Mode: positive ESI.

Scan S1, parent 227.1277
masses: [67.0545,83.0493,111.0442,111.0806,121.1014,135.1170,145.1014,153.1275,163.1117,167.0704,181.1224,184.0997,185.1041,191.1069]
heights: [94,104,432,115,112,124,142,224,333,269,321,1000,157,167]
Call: The ion is C12H19O4+. May be an in-source fragment. Eluted at 3.1 min.
Peaks: 191.1069 C12H15O2+ (2 H2O lost) | 181.1224 C11H17O2+ (CH2O2 lost) | 167.0704 C9H11O3+ (C3H8O lost) | 163.1117 C11H15O+ (CH2O2 + H2O lost) | 153.1275 C10H17O+ (C2H2O3 lost) | 145.1014 C11H13+ (CH6O4 lost) | 135.1170 C10H15+ (C2H4O4 lost) | 121.1014 C9H13+ (C3H6O4 lost) | 111.0806 C7H11O+ (C5H8O3 lost) | 111.0442 C6H7O2+ (C6H12O2 lost) | 83.0493 C5H7O+ (C7H12O3 lost) | 67.0545 C5H7+ (C7H12O4 lost)

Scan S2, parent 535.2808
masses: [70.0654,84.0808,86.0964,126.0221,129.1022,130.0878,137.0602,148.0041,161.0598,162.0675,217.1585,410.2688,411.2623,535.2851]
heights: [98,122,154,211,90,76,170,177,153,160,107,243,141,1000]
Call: Fragments with one fitting formula: 86.0964 C5H12N+, 84.0808 C5H10N+, 70.0654 C4H8N+. Eluted at 3.1 min.

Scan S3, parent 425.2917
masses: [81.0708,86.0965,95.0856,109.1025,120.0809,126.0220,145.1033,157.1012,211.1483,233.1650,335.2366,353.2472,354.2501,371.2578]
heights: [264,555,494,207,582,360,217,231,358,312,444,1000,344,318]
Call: Fragments with one fitting formula: 157.1012 C12H13+, 120.0809 C8H10N+, 95.0856 C7H11+, 86.0965 C5H12N+, 81.0708 C6H9+. Eluted at 3.1 min.

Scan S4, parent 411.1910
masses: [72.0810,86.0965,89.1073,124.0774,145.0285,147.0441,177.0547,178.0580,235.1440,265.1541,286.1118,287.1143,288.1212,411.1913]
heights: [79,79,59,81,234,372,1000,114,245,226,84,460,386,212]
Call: Ion formula probably C23H27N2O5+. Eluted at 3.1 min.
Peaks: 411.1913 precursor | 288.1212 C16H18NO4+ (C7H9NO lost) | 287.1143 C16H17NO4+• | 265.1541 C14H21N2O3+ (C9H6O2 lost) | 235.1440 C13H19N2O2+ (C10H8O3 lost) | 177.0547 C10H9O3+ | 147.0441 C9H7O2+ | 145.0285 C9H5O2+ | 89.1073 C4H13N2+ | 86.0965 C5H12N+ | 72.0810 C4H10N+
Structure candidates for C23H26N2O5 [M+H]+, most likely first: Coumaroyl feruloylputrescine, COc1cc(C=CC(=O)N(CCCCN)C(=O)C=Cc2ccc(O)cc2)ccc1O, p=0.26 | COc1cc(C=CC(=O)NCCCCNC(=O)C=Cc2ccc(O)cc2)ccc1O, p=0.17 | not listed, p=0.57

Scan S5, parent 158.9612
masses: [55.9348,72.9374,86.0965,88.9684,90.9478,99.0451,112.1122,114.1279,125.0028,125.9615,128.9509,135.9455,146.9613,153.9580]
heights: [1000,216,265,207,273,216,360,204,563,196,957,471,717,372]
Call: Reads as inorganic or metal-containing ion. Eluted at 3.1 min.

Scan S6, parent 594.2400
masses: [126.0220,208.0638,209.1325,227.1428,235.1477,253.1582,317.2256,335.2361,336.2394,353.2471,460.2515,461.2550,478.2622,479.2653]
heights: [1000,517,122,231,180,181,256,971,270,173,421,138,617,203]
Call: Ion C26H44NO10S2+, likely [M+H]+ of C26H43NO10S2; structure open. Likely class: Steroids and steroid derivatives. Eluted at 3.1 min.
Peaks: 460.2515 C22H38NO9+ (C4H6OS2 lost) | 353.2471 C24H33O2+ | 335.2361 C24H31O+ | 317.2256 C24H29+ | 253.1582 C18H21O+ | 235.1477 C18H19+ | 227.1428 C16H19O+ | 209.1325 C16H17+ | 208.0638 C7H14NO4S+ | 126.0220 C2H8NO3S+

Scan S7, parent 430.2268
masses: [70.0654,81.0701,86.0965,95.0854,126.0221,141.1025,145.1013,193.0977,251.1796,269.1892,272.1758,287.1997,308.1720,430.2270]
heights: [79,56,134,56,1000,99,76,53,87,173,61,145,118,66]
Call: Fragments with one fitting formula: 145.1013 C11H13+, 95.0854 C7H11+, 86.0965 C5H12N+, 81.0701 C6H9+, 70.0654 C4H8N+. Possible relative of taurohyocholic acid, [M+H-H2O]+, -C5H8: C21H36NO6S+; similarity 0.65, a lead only. Eluted at 3.2 min.

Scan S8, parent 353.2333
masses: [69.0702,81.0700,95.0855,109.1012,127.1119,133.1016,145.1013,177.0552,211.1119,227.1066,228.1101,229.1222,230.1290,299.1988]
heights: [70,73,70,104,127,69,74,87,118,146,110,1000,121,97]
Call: The ion is C20H33O5+. A better scan would help confirm this. Some main peaks are unassigned, so the spectrum may be mixed. Eluted at 3.2 min.

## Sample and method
Organism: Mus musculus
MS platform: Q-Exactive
Preparation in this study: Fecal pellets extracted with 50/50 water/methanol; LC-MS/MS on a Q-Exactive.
Sample: setting: In chamber; extract: 50/50 water/methanol; time: collection 11; genotype: LDLR knockout; cage: 1; treatment: intermittent hypoxia (IHH); medium: high-fat diet; dose: 8 weeks; material: feces; latitude and longitude as deposited: 32.84 N, 117.26 W
Data set: Mouse Fecal Metabolites
